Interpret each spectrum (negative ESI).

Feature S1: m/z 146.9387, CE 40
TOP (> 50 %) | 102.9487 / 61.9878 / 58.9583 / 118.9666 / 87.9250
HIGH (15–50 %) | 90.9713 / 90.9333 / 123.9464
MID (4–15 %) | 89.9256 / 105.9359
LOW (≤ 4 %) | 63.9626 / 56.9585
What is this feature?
Likely inorganic or metal-containing ion. (p = 0.80). Observed at 596 s.

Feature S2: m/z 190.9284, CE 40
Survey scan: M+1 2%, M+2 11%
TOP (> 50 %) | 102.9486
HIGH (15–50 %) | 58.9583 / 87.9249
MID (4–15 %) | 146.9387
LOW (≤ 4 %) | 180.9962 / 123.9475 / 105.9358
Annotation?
Likely inorganic or metal-containing ion. (p = 0.80). Observed at 598 s.

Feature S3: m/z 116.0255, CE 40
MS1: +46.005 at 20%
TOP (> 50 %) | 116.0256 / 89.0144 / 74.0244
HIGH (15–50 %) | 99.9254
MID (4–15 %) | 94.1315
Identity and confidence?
Ion C6H2N3-, likely [M-H]- of C6H3N3; structure open. Observed at 602 s.

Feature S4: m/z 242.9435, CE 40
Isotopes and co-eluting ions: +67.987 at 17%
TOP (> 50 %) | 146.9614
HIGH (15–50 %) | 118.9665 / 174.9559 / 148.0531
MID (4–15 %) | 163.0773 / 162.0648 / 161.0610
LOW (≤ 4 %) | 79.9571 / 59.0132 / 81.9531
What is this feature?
Likely inorganic or metal-containing ion. (p = 0.80). Observed at 602 s.

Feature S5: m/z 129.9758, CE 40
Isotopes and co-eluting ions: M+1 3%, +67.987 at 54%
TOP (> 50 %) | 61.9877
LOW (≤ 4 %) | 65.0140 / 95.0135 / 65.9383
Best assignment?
Likely inorganic or metal-containing ion. (p = 0.65). Observed at 603 s.

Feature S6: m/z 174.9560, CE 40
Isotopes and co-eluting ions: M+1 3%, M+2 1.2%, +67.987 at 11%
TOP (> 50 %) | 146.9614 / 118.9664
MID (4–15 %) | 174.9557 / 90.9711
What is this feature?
Probably not a sample metabolite as such: calcium adduct ion, CaC3H3O6-. (p = 0.89). Observed at 604 s.

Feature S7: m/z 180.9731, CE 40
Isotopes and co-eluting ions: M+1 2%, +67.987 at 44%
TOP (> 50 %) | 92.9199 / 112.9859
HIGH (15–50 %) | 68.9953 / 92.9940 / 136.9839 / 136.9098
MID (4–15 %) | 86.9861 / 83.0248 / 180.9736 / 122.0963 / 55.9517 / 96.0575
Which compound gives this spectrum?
Likely inorganic or metal-containing ion. (p = 0.80). Observed at 604 s.

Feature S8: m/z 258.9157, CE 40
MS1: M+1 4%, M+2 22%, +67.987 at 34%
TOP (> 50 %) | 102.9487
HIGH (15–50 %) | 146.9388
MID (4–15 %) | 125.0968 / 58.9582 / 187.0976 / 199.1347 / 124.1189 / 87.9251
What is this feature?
Likely inorganic or metal-containing ion. (p = 0.80). Observed at 605 s.

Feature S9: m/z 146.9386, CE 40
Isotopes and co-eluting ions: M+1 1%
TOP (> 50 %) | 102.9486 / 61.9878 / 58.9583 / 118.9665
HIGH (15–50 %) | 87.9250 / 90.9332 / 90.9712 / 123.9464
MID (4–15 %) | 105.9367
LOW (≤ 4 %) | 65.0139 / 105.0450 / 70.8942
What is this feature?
Likely inorganic or metal-containing ion. (p = 0.80). Observed at 606 s.

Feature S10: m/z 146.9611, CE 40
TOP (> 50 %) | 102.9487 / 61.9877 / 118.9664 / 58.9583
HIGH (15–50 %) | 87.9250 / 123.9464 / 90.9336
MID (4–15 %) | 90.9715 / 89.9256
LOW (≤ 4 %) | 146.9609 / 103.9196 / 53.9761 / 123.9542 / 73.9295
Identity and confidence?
Likely inorganic or metal-containing ion. (p = 0.80) The spectrum may be mixed. Observed at 607 s.

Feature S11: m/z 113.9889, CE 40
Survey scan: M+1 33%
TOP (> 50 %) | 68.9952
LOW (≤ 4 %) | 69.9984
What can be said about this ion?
Likely Trifluoroacetic acid, O=C(O)C(F)(F)F (C2HF3O2, [M-H]-). Class: Carboxylic acids and derivatives. What was isolated is the M+1 isotope of that ion. (p = 0.77). Observed at 607 s.

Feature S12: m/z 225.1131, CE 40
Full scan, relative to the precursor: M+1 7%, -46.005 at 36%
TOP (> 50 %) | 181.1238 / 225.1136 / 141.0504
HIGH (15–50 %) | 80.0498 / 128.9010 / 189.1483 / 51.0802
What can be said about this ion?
Best ion formula, uncertain: C12H17O4-. Some main peaks are unassigned, so the spectrum may be mixed. Observed at 608 s.

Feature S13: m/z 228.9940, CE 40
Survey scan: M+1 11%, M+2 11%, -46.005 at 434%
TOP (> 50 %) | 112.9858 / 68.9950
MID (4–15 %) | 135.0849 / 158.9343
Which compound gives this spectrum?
Best ion formula, uncertain: C4H3F6O4-. (p = 0.90). Observed at 608 s.
Assigned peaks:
- 68.9950 CF3-
- 112.9858 C2F3O2-

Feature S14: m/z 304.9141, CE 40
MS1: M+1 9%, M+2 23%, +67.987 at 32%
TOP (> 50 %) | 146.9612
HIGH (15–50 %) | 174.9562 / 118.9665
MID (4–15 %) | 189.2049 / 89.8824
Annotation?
Likely inorganic or metal-containing ion. This scan alone may not settle the call. (p = 0.78). Observed at 610 s.

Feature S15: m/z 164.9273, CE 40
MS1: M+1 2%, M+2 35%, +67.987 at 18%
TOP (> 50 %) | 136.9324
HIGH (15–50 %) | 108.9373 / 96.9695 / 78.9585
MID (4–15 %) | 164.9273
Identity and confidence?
Likely inorganic or metal-containing ion. (p = 0.80). Observed at 611 s.

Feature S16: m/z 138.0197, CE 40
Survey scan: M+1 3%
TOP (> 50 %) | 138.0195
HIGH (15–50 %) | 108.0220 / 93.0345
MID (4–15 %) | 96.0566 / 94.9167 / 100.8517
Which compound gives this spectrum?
Ion C6H4NO3-, likely [M-H]- of C6H5NO3; structure open. Observed at 613 s.

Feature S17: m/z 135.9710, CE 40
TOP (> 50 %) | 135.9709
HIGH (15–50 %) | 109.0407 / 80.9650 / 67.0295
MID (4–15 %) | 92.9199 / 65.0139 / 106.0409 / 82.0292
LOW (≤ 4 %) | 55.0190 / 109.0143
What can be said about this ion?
Ion C2H2NO4S-, likely [M-H]- of C2H3NO4S; structure open. Observed at 614 s.

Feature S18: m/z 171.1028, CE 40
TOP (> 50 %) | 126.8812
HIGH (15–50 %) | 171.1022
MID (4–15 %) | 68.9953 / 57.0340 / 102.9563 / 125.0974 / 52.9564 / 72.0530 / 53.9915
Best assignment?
Composition C9H15O3-; not identified further. This scan alone may not settle the call. Some main peaks are unassigned, so the spectrum may be mixed. The spectrum may be mixed. Observed at 614 s.

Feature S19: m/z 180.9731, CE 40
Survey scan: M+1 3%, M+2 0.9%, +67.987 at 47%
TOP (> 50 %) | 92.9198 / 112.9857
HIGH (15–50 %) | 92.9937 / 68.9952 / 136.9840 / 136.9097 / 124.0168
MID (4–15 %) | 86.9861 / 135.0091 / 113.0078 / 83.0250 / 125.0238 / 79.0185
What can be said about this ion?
Composition C3HF3NaO4-; not identified further. Class: Carboxylic acids and derivatives. Another ion of the same compound would help confirm this. (p = 0.92). Observed at 616 s.
Assigned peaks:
- 68.9952 CF3-
- 86.9861 CHFNaO2- loss of C2F2O2
- 112.9857 C2F3O2- loss of CHNaO2
- 136.9840 C2HF3NaO2- loss of CO2

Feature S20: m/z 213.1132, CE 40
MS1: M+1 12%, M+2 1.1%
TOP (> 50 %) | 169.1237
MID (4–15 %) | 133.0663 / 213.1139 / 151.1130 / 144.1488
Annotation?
Ion C11H17O4-, likely [M-H]- of C11H18O4; structure open. (p = 0.89). Observed at 617 s.
Assigned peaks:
- 133.0663 C9H9O- loss of C2H8O3
- 151.1130 C10H15O- loss of CH2O3
- 169.1237 C10H17O2- loss of CO2
- 213.1139 C11H17O4- (precursor)

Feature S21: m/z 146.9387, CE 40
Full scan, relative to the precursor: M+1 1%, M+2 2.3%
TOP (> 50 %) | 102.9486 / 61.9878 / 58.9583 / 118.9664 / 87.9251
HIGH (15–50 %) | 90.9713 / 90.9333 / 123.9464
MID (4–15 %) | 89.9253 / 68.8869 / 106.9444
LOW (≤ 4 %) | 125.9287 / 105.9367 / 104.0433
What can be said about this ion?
Likely inorganic or metal-containing ion. (p = 0.80). Observed at 617 s.

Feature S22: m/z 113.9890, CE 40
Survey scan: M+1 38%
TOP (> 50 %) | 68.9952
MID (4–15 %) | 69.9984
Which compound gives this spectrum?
Likely Trifluoroacetic acid, O=C(O)C(F)(F)F (C2HF3O2, [M-H]-). Class: Carboxylic acids and derivatives. What was isolated is the M+1 isotope of that ion. (p = 0.77). Observed at 618 s.

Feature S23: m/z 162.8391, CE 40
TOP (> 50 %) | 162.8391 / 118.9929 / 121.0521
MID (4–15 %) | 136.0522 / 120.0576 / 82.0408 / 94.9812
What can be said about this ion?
Formula: undetermined. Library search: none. The spectrum may be mixed. Observed at 619 s.

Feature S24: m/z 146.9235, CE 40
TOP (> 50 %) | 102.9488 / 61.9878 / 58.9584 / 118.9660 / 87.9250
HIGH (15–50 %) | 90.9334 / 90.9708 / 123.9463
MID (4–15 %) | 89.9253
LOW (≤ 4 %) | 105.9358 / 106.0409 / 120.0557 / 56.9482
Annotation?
Likely inorganic or metal-containing ion. (p = 0.80) The spectrum may be mixed. Observed at 619 s.

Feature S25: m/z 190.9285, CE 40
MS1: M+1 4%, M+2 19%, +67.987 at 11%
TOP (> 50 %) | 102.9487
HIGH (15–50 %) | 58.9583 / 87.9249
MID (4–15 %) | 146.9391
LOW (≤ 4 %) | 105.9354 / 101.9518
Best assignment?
Likely inorganic or metal-containing ion. (p = 0.80). Observed at 621 s.

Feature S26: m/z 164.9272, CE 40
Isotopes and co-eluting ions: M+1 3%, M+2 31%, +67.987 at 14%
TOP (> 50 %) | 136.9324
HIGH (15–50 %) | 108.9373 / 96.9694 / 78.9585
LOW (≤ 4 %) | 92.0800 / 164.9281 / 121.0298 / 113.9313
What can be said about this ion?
Likely inorganic or metal-containing ion. (p = 0.80). Observed at 623 s.

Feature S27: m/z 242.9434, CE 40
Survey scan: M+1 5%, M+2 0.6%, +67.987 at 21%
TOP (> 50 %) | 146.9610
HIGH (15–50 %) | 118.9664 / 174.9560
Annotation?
Likely inorganic or metal-containing ion. This scan alone may not settle the call. (p = 0.78). Observed at 623 s.

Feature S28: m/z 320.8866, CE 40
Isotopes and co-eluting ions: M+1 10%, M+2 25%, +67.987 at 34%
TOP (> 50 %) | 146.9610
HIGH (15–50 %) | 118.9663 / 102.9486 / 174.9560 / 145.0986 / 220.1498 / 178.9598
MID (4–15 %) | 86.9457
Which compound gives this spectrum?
Likely inorganic or metal-containing ion. (p = 0.80). Observed at 624 s.

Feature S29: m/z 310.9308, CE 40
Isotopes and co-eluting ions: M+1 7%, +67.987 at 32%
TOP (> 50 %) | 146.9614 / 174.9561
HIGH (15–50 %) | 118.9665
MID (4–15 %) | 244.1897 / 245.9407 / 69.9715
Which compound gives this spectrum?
Likely inorganic or metal-containing ion. (p = 0.80). Observed at 625 s.

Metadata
Organism: Canis lupus familiaris
Instrument: Thermo Q Exactive Orbitrap
Preparation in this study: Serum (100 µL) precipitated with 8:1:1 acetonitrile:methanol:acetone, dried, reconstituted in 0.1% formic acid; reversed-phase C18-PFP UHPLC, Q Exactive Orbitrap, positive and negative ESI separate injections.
Material: serum
This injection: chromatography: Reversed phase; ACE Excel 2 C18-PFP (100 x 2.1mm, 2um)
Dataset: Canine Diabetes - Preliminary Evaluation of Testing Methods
